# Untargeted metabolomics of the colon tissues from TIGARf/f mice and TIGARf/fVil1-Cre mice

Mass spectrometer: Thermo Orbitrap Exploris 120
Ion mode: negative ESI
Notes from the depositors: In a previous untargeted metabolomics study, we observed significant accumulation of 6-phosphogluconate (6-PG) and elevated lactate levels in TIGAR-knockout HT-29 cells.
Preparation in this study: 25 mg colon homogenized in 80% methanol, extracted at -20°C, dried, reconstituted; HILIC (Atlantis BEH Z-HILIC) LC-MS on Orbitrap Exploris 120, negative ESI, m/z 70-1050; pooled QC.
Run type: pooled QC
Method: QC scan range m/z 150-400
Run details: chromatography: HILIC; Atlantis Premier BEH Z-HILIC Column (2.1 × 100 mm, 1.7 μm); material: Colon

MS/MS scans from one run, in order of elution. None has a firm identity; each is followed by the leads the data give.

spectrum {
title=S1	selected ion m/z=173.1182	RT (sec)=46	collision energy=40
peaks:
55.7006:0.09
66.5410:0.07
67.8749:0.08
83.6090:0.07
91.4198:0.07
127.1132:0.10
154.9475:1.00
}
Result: Tentative composition C9H17O3-. Much of the strong signal is not assigned to this ion. The spectrum may be mixed.

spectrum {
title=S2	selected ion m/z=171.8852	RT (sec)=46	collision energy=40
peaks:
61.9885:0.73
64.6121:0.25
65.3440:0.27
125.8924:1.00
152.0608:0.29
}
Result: Reads as inorganic or metal-containing ion. This scan alone may not settle the call. (p = 0.78)

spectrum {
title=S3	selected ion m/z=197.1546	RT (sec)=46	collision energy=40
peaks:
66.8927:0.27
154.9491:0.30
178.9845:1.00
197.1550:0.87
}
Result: Tentative composition C12H21O2-. Much of the strong signal is not assigned to this ion. The spectrum may be mixed.

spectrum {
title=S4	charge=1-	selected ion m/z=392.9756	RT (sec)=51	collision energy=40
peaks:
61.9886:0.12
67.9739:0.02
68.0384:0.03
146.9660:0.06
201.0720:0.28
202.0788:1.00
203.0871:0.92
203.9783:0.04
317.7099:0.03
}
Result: Candidate ion formulas, none certain: C18H11Cl2O4S-, score 0.14.

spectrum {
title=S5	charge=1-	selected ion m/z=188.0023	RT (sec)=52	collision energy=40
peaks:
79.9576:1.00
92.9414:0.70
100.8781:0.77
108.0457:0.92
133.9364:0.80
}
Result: C6H6NO4S-; most likely C6H7NO4S as [M-H]-. No structure assigned. Much of the strong signal is not assigned to this ion.

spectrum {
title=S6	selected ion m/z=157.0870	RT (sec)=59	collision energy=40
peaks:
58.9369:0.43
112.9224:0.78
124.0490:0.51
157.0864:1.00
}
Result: The ion is C8H13O3-. The spectrum may be mixed.

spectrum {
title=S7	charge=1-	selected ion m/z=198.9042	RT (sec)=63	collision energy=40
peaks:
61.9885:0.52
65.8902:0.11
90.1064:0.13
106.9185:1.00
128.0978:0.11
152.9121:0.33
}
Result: Reads as inorganic or metal-containing ion. (p = 0.80)

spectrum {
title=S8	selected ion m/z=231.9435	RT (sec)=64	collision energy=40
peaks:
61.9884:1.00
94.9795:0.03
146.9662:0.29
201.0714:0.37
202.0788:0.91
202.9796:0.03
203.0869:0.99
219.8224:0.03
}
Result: Probably not a sample metabolite as such: salt cluster ion, N3O9Na2-. This scan alone may not settle the call. (p = 0.95)

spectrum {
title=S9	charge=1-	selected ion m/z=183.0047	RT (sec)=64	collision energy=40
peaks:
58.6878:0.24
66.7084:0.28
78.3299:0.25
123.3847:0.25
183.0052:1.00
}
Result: The ion is C6H3N2O5-. This scan alone may not settle the call.

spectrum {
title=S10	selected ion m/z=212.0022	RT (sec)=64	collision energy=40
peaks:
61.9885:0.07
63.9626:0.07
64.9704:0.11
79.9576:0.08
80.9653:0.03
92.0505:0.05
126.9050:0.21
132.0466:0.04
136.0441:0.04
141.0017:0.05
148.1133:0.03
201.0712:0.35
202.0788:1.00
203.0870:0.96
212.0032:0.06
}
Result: Tentative composition C8H6NO4S-. The call may need more than this one scan. Much of the strong signal is not assigned to this ion. The spectrum may be mixed.

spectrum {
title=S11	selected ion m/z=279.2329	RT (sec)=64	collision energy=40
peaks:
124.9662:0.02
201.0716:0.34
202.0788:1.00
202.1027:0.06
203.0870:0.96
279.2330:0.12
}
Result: Tentative composition C18H31O2-. Much of the strong signal is not assigned to this ion.

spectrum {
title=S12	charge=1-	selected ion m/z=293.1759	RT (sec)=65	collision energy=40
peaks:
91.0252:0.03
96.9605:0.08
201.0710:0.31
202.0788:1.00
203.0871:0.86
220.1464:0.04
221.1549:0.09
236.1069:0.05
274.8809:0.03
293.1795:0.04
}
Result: Tentative composition C17H25O4-. Much of the strong signal is not assigned to this ion.

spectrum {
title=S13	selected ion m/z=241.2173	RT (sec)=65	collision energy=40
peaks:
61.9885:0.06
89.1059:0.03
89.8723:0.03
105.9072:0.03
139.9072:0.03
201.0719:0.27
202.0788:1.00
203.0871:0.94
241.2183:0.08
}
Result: The ion is C15H29O2-. Much of the strong signal is not assigned to this ion.

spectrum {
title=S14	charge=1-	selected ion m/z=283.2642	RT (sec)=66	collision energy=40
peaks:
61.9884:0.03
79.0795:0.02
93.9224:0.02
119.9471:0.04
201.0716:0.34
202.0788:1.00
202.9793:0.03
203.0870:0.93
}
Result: The ion is C18H35O2-. Much of the strong signal is not assigned to this ion.

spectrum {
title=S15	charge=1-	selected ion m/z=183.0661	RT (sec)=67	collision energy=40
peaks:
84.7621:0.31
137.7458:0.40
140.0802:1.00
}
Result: The ion is C9H11O4-. This scan alone may not settle the call. Much of the strong signal is not assigned to this ion.

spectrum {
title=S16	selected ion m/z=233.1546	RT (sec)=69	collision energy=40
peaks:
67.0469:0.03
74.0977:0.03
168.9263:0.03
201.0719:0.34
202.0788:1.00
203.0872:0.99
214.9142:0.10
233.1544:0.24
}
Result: Tentative composition C15H21O2-. Much of the strong signal is not assigned to this ion. The spectrum may be mixed.

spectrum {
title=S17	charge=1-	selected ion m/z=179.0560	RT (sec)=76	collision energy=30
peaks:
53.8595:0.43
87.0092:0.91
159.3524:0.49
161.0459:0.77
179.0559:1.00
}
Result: C6H11O6-; most likely C6H12O6 as [M-H]-. No structure assigned. This scan alone may not settle the call. (p = 0.78).
Annotated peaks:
  m/z 87.0092 C3H3O3- (C3H8O3 lost)
  m/z 161.0459 C6H9O5- (H2O lost)
  m/z 179.0559 precursor
Ranked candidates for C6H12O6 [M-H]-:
  myo-Inositol, OC1C(O)C(O)C(O)C(O)C1O (31%)
  3-deoxy-arabino-hexonic acid, O=C(O)C(O)CC(O)C(O)CO (3%)
  other (66%)

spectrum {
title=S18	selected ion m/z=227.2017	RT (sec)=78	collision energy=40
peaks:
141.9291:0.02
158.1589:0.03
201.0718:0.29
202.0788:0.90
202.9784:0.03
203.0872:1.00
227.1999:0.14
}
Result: The ion is C14H27O2-. Much of the strong signal is not assigned to this ion.

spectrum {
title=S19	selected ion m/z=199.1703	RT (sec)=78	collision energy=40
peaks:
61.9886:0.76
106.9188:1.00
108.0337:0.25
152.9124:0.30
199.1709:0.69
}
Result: Tentative composition C12H23O2-. Much of the strong signal is not assigned to this ion. The spectrum may be mixed.

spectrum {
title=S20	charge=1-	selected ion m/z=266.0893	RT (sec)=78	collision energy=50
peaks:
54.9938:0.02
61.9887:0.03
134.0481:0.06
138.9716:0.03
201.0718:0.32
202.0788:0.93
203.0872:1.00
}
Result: Tentative composition C10H12N5O4-. Much of the strong signal is not assigned to this ion.

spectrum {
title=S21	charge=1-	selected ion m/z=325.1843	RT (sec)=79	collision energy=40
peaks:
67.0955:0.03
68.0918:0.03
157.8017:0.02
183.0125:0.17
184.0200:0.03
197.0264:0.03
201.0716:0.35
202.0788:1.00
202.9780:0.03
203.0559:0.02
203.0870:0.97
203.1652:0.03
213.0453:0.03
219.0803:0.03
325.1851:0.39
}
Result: Tentative composition C18H29O3S-. The call may need more than this one scan. Much of the strong signal is not assigned to this ion.

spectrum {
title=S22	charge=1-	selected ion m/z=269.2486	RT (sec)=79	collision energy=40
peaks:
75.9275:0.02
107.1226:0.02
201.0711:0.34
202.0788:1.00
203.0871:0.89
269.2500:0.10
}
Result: Tentative composition C17H33O2-. Much of the strong signal is not assigned to this ion. The spectrum may be mixed.

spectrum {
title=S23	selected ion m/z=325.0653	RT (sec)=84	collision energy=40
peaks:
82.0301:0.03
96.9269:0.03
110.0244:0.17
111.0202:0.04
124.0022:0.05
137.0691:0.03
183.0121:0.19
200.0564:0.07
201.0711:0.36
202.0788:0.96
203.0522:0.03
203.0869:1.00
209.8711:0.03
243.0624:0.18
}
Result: Candidate ion formulas, none certain: C17H13N2O3S-, score 0.81. If right, neutral C17H14N2O3S, [M-H]-. Assuming C17H13N2O3S-: fragment formulas: 183.0121 C8H7O3S-, 110.0244 C5H4NO2-.

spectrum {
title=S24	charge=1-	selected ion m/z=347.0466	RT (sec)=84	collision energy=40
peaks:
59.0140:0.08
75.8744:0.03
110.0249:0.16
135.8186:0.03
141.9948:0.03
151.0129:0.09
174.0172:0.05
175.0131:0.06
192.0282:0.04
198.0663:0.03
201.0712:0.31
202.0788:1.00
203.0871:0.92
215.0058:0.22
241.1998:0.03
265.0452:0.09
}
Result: Neutral losses: C5H8O4 to 215.0058.

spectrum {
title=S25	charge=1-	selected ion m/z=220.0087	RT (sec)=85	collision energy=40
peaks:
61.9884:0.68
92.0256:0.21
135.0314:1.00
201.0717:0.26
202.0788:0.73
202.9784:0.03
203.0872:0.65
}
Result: Unassigned.
